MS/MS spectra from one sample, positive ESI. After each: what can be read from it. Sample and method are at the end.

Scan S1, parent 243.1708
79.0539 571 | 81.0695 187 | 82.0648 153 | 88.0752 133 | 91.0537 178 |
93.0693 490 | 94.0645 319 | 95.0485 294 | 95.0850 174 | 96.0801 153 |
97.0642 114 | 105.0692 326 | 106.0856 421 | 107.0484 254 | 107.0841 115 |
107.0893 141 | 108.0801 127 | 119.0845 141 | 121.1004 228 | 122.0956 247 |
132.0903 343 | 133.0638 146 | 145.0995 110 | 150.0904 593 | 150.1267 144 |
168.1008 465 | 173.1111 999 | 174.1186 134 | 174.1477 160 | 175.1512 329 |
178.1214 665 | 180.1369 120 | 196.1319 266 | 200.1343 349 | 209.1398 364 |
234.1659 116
By mass alone: 174.1477 C9H20NO2+, 168.1008 C9H14NO2+, 150.1267 C10H16N+, 122.0956 C8H12N+, 121.1004 C9H13+, 119.0845 C9H11+, 108.0801 C7H10N+, 107.0484 C7H7O+, 106.0856 C4H12NO2+, 105.0692 C8H9+, 97.0642 C6H9O+, 96.0801 C6H10N+, 95.0850 C7H11+, 95.0485 C6H7O+, 94.0645 C6H8N+, 93.0693 C7H9+, 91.0537 C7H7+, 88.0752 C4H10NO+, 82.0648 C5H8N+, 81.0695 C6H9+, 79.0539 C6H7+. Retention 241 s.

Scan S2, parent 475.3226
79.0539 6 | 80.0491 5 | 81.0697 10 | 83.0488 6 | 84.0804 15 = C5H10N+ |
86.0958 6 | 89.0593 14 | 93.0695 11 = C7H9+ | 95.0485 8 | 95.0848 5 |
97.0643 6 | 102.0543 34 = C4H8NO2+ | 105.0694 12 = C8H9+ | 107.0849 5 | 109.0641 8 |
109.1005 7 | 112.0750 9 | 119.0849 6 | 120.0648 13 = C4H10NO3+ | 130.0854 149 = C6H12NO2+ |
133.0849 9 | 133.1003 7 | 135.0795 5 | 149.0951 7 | 156.1007 7 |
163.1105 5 | 208.2047 6 | 215.1416 5 | 284.2206 6 | 290.2469 9 |
306.2400 18 = C19H32NO2+ | 310.1989 6 | 322.2361 22 = C19H32NO3+ | 439.2764 25 | 457.2876 268 |
475.3228 999 = C24H44N4NaO4+ precursor
Tentatively O=C1CCCCCNC(=O)CCCCCNC(=O)CCCCCNC(=O)CCCCCN1 (C24H44N4O4, [M+Na]+). This ion alone may not settle the call. Estimated probability 0.68. Retention 251 s.

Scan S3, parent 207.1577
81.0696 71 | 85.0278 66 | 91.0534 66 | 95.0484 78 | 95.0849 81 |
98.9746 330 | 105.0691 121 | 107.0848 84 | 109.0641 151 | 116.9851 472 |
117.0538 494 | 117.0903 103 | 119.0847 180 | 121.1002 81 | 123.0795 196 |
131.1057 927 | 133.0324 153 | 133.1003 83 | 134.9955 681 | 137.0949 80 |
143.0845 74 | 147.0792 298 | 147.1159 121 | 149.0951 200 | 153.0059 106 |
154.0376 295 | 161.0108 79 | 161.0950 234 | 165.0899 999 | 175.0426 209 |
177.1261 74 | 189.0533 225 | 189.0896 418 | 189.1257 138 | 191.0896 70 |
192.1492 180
Ion formula C10H23O4+; adduct and structure open. A better scan would help confirm this. Retention 257 s.

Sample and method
Source given for the study: environmental samples
Instrument: Q Exactive
Preparation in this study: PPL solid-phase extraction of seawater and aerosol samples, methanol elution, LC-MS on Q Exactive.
This injection: extract: PPL solid-phase extraction, methanol elution; time: bloom 1
Project: IIN - MART2018 Sea Spray Aerosol
MassIVE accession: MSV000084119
